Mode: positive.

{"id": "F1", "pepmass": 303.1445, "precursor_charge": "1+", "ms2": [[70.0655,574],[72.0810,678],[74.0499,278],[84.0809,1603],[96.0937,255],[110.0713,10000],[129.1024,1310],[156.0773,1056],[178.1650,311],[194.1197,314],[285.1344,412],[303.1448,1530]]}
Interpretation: Ion C15H19N4O3+, likely [M+H]+ of C15H18N4O3; structure open. Likely class: Carboxylic acids and derivatives. RT = 0.4 min.
Candidates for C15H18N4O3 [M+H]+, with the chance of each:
- Histidinyl-Phenylalanine, NC(Cc1cnc[nH]1)C(=O)NC(Cc1ccccc1)C(=O)O, p=0.16
- Phe-his, NC(Cc1ccccc1)C(=O)NC(Cc1cnc[nH]1)C(=O)O, p=0.06
- not listed, p=0.78
Fragment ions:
- 70.0655 = C4H8N+
- 72.0810 = C4H10N+
- 84.0809 = C5H10N+
- 110.0713 = C5H8N3+
- 129.1024 = C6H13N2O+
- 156.0773 = C6H10N3O2+
- 285.1344 = C15H17N4O2+
- 303.1448 = precursor

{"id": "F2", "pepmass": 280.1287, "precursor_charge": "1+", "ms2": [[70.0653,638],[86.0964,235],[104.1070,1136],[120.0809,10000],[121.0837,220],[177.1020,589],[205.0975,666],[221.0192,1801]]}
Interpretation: Likely Phe-Gly-Gly, NC(Cc1ccccc1)C(=O)NCC(=O)NCC(=O)O or a close isomer (C13H17N3O4, [M+H]+). RT = 0.5 min.
Candidates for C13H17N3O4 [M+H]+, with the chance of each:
- Phe-Gly-Gly, NC(Cc1ccccc1)C(=O)NCC(=O)NCC(=O)O, p=0.77
- not listed, p=0.23
Fragment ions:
- 70.0653 = C4H8N+
- 104.1070 = C5H14NO+
- 120.0809 = C8H10N+
- 177.1020 = C10H13N2O+
- 205.0975 = C11H13N2O2+

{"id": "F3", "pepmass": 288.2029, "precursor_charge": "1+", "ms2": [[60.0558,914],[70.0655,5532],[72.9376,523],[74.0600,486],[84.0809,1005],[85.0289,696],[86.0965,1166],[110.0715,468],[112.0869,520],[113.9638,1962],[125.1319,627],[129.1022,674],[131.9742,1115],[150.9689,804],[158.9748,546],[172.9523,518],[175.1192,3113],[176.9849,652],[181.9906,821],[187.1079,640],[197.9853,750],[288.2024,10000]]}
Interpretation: Tentative composition C12H26N5O3+. Likely class: Carboxylic acids and derivatives. RT = 0.4 min.
Fragment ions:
- 70.0655 = C4H8N+
- 74.0600 = C3H8NO+
- 84.0809 = C5H10N+
- 85.0289 = C4H5O2+
- 86.0965 = C5H12N+
- 110.0715 = C5H8N3+
- 112.0869 = C5H10N3+
- 125.1319 = C9H17+
- 129.1022 = C6H13N2O+
- 175.1192 = C6H15N4O2+
- 187.1079 = C8H15N2O3+
- 288.2024 = precursor

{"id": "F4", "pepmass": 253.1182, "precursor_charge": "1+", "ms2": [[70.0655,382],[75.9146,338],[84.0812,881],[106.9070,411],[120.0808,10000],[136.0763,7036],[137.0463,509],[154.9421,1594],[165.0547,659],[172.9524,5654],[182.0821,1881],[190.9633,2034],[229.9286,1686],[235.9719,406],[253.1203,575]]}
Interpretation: Likely Ser-phe, NC(CO)C(=O)NC(Cc1ccccc1)C(=O)O or a close isomer (C12H16N2O4, [M+H]+). This scan alone may not settle the call. RT = 0.4 min.
Candidates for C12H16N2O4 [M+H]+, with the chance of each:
- Ser-phe, NC(CO)C(=O)NC(Cc1ccccc1)C(=O)O, p=0.88
- not listed, p=0.12
Fragment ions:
- 84.0812 = C5H10N+
- 120.0808 = C8H10N+
- 136.0763 = C8H10NO+
- 165.0547 = C9H9O3+
- 182.0821 = C9H12NO3+
- 253.1203 = precursor

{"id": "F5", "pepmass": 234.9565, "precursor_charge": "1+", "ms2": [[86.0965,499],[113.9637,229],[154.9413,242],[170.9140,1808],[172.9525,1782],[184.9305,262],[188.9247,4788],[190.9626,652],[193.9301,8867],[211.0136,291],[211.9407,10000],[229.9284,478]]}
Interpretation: Likely inorganic or metal-containing ion. RT = 0.4 min

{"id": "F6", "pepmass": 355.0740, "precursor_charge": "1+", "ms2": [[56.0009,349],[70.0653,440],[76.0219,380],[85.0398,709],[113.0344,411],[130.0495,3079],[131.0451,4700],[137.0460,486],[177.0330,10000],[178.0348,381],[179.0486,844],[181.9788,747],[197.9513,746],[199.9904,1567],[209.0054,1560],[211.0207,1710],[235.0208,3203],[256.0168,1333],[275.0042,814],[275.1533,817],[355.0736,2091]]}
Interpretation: Likely Cys-Gly disulfide, NC(CSSCC(N)C(=O)NCC(=O)O)C(=O)NCC(=O)O or a close isomer (C10H18N4O6S2, [M+H]+). Likely class: Carboxylic acids and derivatives. RT = 0.3 min.
Candidates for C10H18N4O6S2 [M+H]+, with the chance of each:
- Cys-Gly disulfide, NC(CSSCC(N)C(=O)NCC(=O)O)C(=O)NCC(=O)O, p=0.72
- not listed, p=0.28
Fragment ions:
- 70.0653 = C4H8N+
- 85.0398 = C3H5N2O+
- 113.0344 = C4H5N2O2+
- 130.0495 = C5H8NO3+
- 131.0451 = C4H7N2O3+
- 177.0330 = C5H9N2O3S+
- 179.0486 = C5H11N2O3S+
- 209.0054 = C5H9N2O3S2+
- 211.0207 = C5H11N2O3S2+
- 235.0208 = C7H11N2O3S2+
- 355.0736 = precursor

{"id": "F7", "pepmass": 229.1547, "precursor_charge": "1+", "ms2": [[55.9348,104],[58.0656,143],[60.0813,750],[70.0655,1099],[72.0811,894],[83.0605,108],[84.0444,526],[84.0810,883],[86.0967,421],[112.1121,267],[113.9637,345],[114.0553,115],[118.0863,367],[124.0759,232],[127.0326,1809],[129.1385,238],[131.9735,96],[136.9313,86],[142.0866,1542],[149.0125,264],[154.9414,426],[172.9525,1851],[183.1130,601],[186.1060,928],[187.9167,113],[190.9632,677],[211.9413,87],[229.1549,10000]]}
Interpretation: Ion formula C11H21N2O3+; adduct and structure open. This scan alone may not settle the call. RT = 0.4 min.
Fragment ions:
- 58.0656 = C3H8N+
- 60.0813 = C3H10N+
- 70.0655 = C4H8N+
- 72.0811 = C4H10N+
- 83.0605 = C4H7N2+
- 84.0444 = C4H6NO+
- 84.0810 = C5H10N+
- 86.0967 = C5H12N+
- 112.1121 = C7H14N+
- 114.0553 = C5H8NO2+
- 118.0863 = C5H12NO2+
- 124.0759 = C7H10NO+
- 129.1385 = C7H17N2+
- 142.0866 = C7H12NO2+
- 183.1130 = C9H15N2O2+
- 229.1549 = precursor

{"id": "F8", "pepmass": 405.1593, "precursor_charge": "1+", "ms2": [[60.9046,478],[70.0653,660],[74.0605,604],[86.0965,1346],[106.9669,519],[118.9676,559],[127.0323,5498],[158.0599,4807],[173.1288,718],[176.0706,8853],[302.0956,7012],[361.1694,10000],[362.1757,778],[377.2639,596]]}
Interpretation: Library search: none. Ranked ion formulas (unconfirmed): C19H25N4O4S+ (89% of fragment height). If right, neutral C19H24N4O4S, [M+H]+. Assuming C19H25N4O4S+: assigned ions: 361.1694 C18H25N4O2S+, 302.0956 C15H16N3O2S+, 176.0706 C10H10NO2+, 173.1288 C8H17N2O2+, 158.0599 C10H8NO+, 127.0323 C5H7N2S+, 86.0965 C5H12N+, 74.0605 C3H8NO+, 70.0653 C4H8N+. Neutral losses: CO2 to 361.1694. RT = 0.5 min

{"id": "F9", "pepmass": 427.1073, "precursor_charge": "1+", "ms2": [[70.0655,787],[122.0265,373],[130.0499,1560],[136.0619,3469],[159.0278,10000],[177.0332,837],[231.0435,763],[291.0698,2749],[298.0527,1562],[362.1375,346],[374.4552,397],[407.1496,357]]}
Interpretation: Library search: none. No formula scored well. Fragments with one fitting formula: 136.0619 C5H6N5+, 130.0499 C5H8NO3+, 70.0655 C4H8N+. RT = 0.4 min

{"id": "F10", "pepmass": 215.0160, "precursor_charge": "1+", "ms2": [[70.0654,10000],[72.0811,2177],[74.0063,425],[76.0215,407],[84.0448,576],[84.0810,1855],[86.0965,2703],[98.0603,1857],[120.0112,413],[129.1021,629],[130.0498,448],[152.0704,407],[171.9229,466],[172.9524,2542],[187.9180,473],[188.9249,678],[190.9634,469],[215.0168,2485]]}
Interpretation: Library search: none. Ranked ion formulas (unconfirmed): C4H11N2O4S2+ (40% of fragment height). RT = 0.4 min

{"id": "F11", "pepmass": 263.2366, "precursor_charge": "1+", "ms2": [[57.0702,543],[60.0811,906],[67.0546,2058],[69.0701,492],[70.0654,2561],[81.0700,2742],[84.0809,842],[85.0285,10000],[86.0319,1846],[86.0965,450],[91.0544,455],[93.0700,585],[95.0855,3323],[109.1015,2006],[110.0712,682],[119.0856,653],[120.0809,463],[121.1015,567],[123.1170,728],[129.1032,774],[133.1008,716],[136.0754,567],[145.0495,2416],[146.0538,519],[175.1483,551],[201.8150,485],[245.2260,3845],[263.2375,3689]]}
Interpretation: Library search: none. No formula scored well. Neutral losses: H2O to 245.2260. Fragments with one fitting formula: 133.1008 C10H13+, 123.1170 C9H15+, 121.1015 C9H13+, 119.0856 C9H11+, 109.1015 C8H13+, 95.0855 C7H11+, 93.0700 C7H9+, 81.0700 C6H9+, 67.0546 C5H7+, 60.0811 C3H10N+, 57.0702 C4H9+. RT = 0.4 min

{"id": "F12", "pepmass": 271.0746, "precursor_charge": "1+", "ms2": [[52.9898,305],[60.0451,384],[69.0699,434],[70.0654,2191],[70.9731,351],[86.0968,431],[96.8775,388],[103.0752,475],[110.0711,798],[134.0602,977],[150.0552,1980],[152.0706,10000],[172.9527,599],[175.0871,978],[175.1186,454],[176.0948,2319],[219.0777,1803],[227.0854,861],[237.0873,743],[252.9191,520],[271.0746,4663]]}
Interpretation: Tentative composition C11H15N2O4S+. RT = 0.5 min.
Candidates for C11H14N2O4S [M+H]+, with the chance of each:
- Cc1ncc(CO)c(C2NC(C(=O)O)CS2)c1O, p=0.33
- not listed, p=0.67
Fragment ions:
- 69.0699 = C5H9+
- 70.0654 = C4H8N+
- 86.0968 = C5H12N+
- 103.0752 = C5H11O2+
- 134.0602 = C8H8NO+
- 150.0552 = C8H8NO2+
- 152.0706 = C8H10NO2+
- 175.0871 = C10H11N2O+
- 176.0948 = C10H12N2O+•
- 227.0854 = C10H15N2O2S+
- 237.0873 = C11H13N2O4+
- 271.0746 = precursor

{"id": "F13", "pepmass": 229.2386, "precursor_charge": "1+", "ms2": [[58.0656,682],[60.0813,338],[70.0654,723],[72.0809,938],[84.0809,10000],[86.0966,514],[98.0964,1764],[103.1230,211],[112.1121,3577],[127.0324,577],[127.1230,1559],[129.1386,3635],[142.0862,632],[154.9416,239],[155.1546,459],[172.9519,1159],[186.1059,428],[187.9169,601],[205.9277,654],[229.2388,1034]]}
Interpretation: Ion C12H29N4+, likely [M+H]+ of C12H28N4; structure open. Likely class: Organonitrogen compounds. RT = 0.4 min.
Candidates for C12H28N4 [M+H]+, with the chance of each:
- CC=NCCCNCCCCNCCCN, p=0.10
- 1,4,8,13-tetrazacyclohexadecane, C1CCNCCCNCCNCCCNC1, p=0.07
- not listed, p=0.83
Fragment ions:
- 58.0656 = C3H8N+
- 70.0654 = C4H8N+
- 72.0809 = C4H10N+
- 84.0809 = C5H10N+
- 86.0966 = C5H12N+
- 98.0964 = C6H12N+
- 112.1121 = C7H14N+
- 127.1230 = C7H15N2+
- 129.1386 = C7H17N2+
- 155.1546 = C9H19N2+
- 229.2388 = precursor

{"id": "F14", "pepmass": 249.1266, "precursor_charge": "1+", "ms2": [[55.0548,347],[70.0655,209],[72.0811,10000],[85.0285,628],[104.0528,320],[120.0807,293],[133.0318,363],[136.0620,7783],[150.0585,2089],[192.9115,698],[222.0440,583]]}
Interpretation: Tentatively CSCCC(NC(=O)C(N)C(C)C)C(=O)O or a related isomer (C10H20N2O3S, [M+H]+). RT = 0.5 min.
Candidates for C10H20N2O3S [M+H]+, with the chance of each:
- CSCCC(NC(=O)C(N)C(C)C)C(=O)O, p=0.53
- not listed, p=0.47
Fragment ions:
- 72.0811 = C4H10N+
- 85.0285 = C4H5O2+
- 150.0585 = C5H12NO2S+

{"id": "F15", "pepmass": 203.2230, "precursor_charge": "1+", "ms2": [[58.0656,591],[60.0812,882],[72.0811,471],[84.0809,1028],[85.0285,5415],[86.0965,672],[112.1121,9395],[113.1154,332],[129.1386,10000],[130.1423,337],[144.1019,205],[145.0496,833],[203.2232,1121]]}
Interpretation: Best structure, with high confidence: Spermine, NCCCNCCCCNCCCN (C10H26N4, [M+H]+). Much of the strong signal is not assigned to this ion. RT = 0.4 min

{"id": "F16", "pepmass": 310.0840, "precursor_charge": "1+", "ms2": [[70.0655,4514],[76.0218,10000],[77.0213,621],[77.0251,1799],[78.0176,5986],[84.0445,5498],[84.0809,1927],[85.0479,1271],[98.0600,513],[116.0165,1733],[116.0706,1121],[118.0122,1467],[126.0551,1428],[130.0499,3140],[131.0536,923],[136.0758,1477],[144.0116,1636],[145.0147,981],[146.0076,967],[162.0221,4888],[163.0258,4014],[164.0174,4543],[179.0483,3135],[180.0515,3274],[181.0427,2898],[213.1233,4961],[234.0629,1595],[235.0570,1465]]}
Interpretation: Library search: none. No formula scored well. Neutral losses: C5H7NO3 to 181.0427. Fragments with one fitting formula: 136.0758 C8H10NO+, 130.0499 C5H8NO3+, 126.0551 C6H8NO2+, 116.0706 C5H10NO2+, 98.0600 C5H8NO+, 84.0809 C5H10N+, 84.0445 C4H6NO+, 70.0655 C4H8N+. RT = 0.4 min

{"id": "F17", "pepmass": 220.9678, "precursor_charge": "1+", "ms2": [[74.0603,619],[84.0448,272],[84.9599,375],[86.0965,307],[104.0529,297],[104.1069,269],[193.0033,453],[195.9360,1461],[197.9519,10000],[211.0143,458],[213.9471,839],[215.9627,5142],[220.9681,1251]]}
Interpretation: Likely inorganic or metal-containing ion. RT = 0.3 min

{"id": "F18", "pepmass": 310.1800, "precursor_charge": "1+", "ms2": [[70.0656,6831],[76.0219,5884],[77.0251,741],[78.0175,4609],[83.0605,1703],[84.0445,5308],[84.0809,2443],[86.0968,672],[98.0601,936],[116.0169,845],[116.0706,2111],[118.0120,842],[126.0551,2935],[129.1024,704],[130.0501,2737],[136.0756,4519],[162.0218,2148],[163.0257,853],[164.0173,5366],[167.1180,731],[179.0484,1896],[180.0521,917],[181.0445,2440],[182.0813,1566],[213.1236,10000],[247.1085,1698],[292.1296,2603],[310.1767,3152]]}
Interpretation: Tentative composition C20H24NO2+. The call may need more than this one scan. Much of the strong signal is not assigned to this ion. RT = 0.4 min

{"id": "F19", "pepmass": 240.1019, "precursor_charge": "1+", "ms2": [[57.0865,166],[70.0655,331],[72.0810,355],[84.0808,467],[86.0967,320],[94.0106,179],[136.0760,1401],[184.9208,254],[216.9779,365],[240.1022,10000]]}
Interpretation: Tentative composition C15H14NO2+. This scan alone may not settle the call. RT = 0.4 min

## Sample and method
Source: Mus musculus
Acquired on: Q Exactive
Material: colon
Extract: methanol-water (1:1)
Method: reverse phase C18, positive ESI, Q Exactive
Project: ABX 3D Mouse Plates 1-16
